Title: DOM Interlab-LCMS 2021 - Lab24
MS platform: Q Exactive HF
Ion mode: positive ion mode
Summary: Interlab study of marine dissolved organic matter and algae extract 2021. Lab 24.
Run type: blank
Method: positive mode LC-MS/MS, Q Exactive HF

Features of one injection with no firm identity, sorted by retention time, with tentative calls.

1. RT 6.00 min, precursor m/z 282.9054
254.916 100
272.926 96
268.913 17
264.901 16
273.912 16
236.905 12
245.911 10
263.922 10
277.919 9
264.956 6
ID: Likely inorganic or metal-containing ion.

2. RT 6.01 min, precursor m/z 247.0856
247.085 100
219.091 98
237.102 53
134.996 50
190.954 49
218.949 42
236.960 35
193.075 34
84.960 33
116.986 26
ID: Mass differences fit CO to 219.091.

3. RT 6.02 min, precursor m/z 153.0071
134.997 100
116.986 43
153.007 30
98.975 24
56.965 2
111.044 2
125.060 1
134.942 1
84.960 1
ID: Probably not a sample metabolite as such: calcium adduct ion, CaC2H9O5+.

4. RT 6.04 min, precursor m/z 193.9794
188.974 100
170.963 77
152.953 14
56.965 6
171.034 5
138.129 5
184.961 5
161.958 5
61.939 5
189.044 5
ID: Likely inorganic or metal-containing ion.

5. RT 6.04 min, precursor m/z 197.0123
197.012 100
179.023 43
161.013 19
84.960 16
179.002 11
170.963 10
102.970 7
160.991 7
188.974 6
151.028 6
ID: Probably not a sample metabolite as such: calcium adduct ion, CaC4H12NO3Cl+.

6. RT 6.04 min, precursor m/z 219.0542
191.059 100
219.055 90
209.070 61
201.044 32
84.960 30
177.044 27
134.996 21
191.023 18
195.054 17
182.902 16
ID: Mass differences fit H2O to 201.044, CO to 191.059, C2H4 to 191.023, C2H2O to 177.044.

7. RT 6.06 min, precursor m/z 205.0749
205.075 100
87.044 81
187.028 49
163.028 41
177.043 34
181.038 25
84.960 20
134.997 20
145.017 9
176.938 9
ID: Likely metal adduct ion.

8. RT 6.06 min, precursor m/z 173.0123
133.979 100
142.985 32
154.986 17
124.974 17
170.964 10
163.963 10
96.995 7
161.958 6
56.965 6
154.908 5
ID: Likely inorganic or metal-containing ion.

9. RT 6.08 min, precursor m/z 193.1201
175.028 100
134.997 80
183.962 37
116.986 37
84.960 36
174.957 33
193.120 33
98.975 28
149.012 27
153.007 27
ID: Composition C10H18NaO2+; not identified further. Another ion of the same compound would help confirm this. Some main peaks are unassigned, so the spectrum may be mixed.

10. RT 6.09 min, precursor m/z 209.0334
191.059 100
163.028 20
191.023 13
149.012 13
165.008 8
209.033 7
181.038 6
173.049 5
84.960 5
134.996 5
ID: Likely metal adduct ion.

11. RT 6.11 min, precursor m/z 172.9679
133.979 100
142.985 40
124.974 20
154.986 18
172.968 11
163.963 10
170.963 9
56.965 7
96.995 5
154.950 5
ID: Likely inorganic or metal-containing ion.

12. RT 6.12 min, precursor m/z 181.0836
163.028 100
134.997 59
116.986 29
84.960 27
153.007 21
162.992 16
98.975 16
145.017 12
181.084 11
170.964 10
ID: Composition C8H14NaO3+; not identified further. Another ion of the same compound would help confirm this. Some main peaks are unassigned, so the spectrum may be mixed.

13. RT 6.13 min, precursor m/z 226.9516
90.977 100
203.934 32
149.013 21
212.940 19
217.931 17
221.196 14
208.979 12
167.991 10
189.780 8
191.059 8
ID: Likely inorganic or metal-containing ion.

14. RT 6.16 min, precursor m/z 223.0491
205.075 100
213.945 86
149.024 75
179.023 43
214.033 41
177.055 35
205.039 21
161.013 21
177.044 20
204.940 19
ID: Mass differences fit H2O to 205.039, CH2O2 to 177.044.

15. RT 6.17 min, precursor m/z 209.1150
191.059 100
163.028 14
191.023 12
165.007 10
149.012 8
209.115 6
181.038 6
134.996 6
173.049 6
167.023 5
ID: Ion formula probably C10H18NaO3+. Another ion of the same compound would help confirm this. Some main peaks are unassigned, so the spectrum may be mixed.

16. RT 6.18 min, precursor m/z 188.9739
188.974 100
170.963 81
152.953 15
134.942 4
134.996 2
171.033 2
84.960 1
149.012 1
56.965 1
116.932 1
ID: Likely inorganic or metal-containing ion.

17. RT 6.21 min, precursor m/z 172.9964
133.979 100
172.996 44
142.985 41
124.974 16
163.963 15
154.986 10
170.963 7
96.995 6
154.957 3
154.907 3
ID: Likely inorganic or metal-containing ion.

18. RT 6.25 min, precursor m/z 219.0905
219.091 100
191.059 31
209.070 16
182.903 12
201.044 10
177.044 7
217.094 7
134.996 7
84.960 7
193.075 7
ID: Probably not a sample metabolite as such: calcium adduct ion, CaC8H19O4+.

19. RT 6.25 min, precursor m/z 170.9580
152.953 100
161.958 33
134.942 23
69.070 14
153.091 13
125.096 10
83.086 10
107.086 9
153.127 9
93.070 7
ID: Likely inorganic or metal-containing ion.

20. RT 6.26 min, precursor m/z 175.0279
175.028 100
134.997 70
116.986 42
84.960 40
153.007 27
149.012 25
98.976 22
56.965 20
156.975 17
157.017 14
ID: Probably not a sample metabolite as such: calcium adduct ion, CaC5H11O4+.

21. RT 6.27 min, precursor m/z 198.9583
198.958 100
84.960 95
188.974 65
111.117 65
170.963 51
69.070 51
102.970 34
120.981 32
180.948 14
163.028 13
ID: Likely inorganic or metal-containing ion.

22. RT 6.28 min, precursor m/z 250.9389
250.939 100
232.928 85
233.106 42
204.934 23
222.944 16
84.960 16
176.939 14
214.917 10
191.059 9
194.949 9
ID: Likely inorganic or metal-containing ion.

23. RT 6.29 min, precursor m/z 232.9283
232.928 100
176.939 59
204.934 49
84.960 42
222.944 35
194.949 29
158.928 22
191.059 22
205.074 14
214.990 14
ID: Likely inorganic or metal-containing ion. This scan alone may not settle the call.

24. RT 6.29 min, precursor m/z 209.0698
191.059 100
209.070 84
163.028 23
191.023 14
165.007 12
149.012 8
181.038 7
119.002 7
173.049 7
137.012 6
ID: Likely metal adduct ion.

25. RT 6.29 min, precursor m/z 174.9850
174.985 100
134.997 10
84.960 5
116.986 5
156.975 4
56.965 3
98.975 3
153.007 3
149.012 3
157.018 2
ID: Mass differences fit H2O to 156.975.

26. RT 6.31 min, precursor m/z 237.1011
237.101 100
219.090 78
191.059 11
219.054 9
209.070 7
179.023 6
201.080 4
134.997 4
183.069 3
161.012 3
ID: Mass differences fit H2O to 219.090, C2H6O to 191.059.

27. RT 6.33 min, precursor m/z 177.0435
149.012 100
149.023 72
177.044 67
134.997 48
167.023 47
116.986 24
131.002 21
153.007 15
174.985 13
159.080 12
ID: Probably not a sample metabolite as such: calcium adduct ion, CaC5H13O4+.

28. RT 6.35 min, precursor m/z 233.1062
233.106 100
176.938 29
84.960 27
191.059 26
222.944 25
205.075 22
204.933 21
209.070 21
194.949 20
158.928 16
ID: Mass differences fit C2H4 to 205.075, C3H6 to 191.059.

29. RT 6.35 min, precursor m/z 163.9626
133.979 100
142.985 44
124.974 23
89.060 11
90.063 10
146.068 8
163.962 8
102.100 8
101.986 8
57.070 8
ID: Likely inorganic or metal-containing ion. This scan alone may not settle the call.

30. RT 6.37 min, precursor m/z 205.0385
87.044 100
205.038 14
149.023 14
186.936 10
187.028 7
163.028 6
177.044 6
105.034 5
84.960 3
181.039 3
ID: Probably not a sample metabolite as such: calcium adduct ion, CaC6H13O5+.

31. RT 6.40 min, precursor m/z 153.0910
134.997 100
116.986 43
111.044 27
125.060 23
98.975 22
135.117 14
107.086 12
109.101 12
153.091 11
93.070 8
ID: Composition C9H13O2+; not identified further. Another ion of the same compound would help confirm this. Some main peaks are unassigned, so the spectrum may be mixed.

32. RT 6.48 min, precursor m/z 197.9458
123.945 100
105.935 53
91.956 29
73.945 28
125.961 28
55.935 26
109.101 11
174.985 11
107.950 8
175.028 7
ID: Likely inorganic or metal-containing ion.

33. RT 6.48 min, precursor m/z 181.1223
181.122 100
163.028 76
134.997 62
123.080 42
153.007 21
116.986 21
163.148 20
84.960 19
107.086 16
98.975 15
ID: Likely formula C11H16O2 ([M+H]+, ion C11H17O2+).

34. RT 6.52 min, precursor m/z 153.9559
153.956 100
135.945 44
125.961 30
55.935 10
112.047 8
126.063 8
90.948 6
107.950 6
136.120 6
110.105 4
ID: Probably not a sample metabolite as such: iron adduct ion, FeCH6O5+.
